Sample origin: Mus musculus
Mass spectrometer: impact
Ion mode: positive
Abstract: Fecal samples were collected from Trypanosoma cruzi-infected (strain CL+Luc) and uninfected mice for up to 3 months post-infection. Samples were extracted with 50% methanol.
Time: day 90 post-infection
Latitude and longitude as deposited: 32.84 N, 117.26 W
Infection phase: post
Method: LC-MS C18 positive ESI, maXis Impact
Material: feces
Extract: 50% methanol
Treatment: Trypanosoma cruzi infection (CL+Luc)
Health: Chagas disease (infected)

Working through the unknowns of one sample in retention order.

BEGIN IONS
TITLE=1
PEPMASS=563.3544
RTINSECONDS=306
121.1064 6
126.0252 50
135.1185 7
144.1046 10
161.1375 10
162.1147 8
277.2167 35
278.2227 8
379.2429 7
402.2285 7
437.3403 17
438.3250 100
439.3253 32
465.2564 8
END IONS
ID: Tentative formulas, best first: C31H51N2O5S+ (score 0.08, explains 82%). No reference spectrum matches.

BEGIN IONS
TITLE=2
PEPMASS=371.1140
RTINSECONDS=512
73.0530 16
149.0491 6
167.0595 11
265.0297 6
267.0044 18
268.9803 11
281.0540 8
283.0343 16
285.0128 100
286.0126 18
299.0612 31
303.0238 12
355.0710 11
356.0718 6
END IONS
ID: Reads as siloxane background ion.

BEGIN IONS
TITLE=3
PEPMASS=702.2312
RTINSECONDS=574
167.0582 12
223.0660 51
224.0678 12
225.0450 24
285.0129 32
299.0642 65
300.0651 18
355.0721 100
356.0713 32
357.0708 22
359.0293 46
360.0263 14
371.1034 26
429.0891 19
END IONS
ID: Reads as siloxane background ion.

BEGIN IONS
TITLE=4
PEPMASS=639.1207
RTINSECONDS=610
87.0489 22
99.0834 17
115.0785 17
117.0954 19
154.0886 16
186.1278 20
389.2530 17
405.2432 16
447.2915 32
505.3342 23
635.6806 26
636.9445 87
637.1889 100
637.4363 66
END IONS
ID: No formula scored well. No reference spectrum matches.

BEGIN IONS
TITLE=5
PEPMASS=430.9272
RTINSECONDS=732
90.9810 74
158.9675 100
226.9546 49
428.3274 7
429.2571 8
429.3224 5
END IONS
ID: Reads as inorganic or metal-containing ion.

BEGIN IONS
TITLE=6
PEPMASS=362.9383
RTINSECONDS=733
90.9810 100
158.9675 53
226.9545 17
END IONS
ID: Reads as salt cluster ion (C2H9O10SNa6+).

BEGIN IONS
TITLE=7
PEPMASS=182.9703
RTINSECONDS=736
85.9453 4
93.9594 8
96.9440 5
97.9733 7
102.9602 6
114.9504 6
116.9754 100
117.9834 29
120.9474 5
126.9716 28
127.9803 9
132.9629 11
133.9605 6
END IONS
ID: Reads as inorganic or metal-containing ion.

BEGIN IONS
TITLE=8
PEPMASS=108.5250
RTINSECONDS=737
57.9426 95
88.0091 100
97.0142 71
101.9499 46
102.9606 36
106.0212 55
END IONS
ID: Reads as inorganic or metal-containing ion. A better scan would help confirm this.

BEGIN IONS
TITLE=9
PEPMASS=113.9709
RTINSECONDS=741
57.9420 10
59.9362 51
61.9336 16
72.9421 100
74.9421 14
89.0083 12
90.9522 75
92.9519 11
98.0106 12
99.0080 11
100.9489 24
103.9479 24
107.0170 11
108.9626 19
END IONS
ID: Reads as inorganic or metal-containing ion.

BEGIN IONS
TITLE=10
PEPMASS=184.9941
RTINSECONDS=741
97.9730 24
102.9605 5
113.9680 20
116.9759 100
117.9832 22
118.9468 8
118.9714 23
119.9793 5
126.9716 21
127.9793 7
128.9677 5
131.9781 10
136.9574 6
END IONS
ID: Reads as inorganic or metal-containing ion.
